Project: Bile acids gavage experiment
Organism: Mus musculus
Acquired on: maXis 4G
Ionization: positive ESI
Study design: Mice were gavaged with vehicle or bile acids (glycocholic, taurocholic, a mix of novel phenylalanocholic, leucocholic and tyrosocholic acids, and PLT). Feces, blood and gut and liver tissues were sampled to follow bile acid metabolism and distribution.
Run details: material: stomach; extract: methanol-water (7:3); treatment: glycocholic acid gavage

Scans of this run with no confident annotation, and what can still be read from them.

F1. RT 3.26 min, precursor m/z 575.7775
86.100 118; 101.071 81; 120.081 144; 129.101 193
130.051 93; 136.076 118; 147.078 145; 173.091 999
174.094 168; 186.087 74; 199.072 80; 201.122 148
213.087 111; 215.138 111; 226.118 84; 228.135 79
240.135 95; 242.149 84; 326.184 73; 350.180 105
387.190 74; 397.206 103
By mass alone: 130.051 C5H8NO3+, 120.081 C8H10N+, 101.071 C4H9N2O+.

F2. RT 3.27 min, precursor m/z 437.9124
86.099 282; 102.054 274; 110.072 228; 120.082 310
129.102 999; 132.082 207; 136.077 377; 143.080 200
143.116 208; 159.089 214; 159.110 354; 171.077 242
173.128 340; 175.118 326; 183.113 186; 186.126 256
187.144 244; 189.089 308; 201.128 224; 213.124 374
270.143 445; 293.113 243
By mass alone: 136.077 C8H10NO+, 132.082 C9H10N+, 120.082 C8H10N+.

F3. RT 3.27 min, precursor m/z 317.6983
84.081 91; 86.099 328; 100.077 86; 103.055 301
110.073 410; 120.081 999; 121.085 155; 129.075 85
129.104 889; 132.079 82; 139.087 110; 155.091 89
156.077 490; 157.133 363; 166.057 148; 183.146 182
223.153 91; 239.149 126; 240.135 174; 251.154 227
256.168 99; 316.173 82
By mass alone: 103.055 C8H7+, 84.081 C5H10N+.

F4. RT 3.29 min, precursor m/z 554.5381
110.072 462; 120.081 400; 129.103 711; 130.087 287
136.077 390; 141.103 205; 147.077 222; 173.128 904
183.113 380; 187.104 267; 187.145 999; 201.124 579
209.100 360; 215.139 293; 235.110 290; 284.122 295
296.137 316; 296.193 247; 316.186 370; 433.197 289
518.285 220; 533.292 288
By mass alone: 147.077 C5H11N2O3+, 136.077 C8H10NO+, 130.087 C6H12NO2+, 129.103 C6H13N2O+, 120.081 C8H10N+.

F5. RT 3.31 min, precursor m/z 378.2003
83.064 35; 84.043 36; 84.082 63; 86.096 116 <C5H12N+>
91.056 31; 98.062 47; 103.056 153 <C8H7+>; 110.072 259 <C5H8N3+>
112.092 35; 116.070 127 <C5H10NO2+>; 120.081 999 <C8H10N+>; 121.085 97
129.102 88 <C6H13N2O+>; 134.082 148 <C5H12NO3+>; 142.085 51; 144.066 87 <C6H10NO3+>
157.135 38; 166.089 42; 187.108 44 <C8H15N2O3+ (loss of C11H13NO2)>; 231.134 190 <C10H19N2O4+ (loss of C9H9NO)>
Likely formula C19H27N3O5 ([M+H]+, ion C19H28N3O5+). Confidence 0.76.

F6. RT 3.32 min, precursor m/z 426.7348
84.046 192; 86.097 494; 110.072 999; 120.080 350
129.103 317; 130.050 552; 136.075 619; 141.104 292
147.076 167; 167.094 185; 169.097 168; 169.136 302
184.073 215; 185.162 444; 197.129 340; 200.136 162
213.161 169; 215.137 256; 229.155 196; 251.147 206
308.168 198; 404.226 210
By mass alone: 147.076 C5H11N2O3+, 141.104 C7H13N2O+, 130.050 C5H8NO3+, 129.103 C6H13N2O+, 86.097 C5H12N+.

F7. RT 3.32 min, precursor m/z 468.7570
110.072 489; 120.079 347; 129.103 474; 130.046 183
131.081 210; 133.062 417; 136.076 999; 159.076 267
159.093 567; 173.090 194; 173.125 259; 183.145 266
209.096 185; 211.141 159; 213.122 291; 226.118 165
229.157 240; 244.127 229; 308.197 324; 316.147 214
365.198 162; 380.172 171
By mass alone: 159.076 C6H11N2O3+, 136.076 C8H10NO+, 131.081 C5H11N2O2+, 129.103 C6H13N2O+.

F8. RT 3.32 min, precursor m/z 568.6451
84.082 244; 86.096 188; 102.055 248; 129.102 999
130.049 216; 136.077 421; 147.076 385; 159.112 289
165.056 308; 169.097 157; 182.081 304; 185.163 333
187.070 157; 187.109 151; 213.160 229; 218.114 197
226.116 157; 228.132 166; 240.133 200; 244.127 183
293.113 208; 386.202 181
By mass alone: 147.076 C5H11N2O3+, 136.077 C8H10NO+, 102.055 C4H8NO2+, 86.096 C5H12N+, 84.082 C5H10N+.

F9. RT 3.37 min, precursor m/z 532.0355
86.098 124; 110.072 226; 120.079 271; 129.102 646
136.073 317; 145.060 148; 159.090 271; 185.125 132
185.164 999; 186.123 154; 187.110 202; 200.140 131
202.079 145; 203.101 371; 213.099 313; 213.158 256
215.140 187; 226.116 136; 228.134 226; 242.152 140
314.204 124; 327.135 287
By mass alone: 145.060 C5H9N2O3+, 86.098 C5H12N+.

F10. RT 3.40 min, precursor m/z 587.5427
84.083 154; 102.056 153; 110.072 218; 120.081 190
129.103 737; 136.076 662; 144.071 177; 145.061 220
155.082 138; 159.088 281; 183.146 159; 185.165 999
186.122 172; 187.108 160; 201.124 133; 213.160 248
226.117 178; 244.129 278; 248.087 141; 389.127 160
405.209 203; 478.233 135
By mass alone: 129.103 C6H13N2O+, 120.081 C8H10N+.

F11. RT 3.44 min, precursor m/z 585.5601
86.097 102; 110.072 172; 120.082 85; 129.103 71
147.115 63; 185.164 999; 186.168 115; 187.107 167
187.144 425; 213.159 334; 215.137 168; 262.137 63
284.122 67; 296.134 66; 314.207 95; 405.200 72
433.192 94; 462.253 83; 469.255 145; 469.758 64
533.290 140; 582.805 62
By mass alone: 129.103 C6H13N2O+, 120.082 C8H10N+, 86.097 C5H12N+.

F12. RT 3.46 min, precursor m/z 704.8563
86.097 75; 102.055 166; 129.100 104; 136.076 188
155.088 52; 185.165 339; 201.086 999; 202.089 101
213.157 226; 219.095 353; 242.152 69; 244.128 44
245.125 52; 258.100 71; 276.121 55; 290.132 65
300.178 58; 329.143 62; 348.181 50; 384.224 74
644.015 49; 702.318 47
By mass alone: 102.055 C4H8NO2+, 86.097 C5H12N+.

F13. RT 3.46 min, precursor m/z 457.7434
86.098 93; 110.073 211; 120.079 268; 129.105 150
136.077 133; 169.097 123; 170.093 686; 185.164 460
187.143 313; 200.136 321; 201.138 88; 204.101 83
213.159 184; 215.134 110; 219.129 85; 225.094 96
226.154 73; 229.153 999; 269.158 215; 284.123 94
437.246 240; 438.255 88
By mass alone: 136.077 C8H10NO+, 86.098 C5H12N+.

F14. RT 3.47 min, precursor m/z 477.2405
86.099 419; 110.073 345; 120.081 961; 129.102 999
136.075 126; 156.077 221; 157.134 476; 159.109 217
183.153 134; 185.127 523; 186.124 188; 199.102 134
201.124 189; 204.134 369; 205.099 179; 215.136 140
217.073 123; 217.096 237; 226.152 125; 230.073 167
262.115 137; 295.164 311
By mass alone: 157.134 C8H17N2O+, 120.081 C8H10N+.

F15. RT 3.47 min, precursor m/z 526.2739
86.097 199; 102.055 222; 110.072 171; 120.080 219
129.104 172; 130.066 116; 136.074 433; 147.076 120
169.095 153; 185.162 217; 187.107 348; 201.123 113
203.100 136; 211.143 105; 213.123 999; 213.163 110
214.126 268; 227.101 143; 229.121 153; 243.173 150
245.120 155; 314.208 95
By mass alone: 147.076 C5H11N2O3+, 130.066 C9H8N+, 102.055 C4H8NO2+, 86.097 C5H12N+.
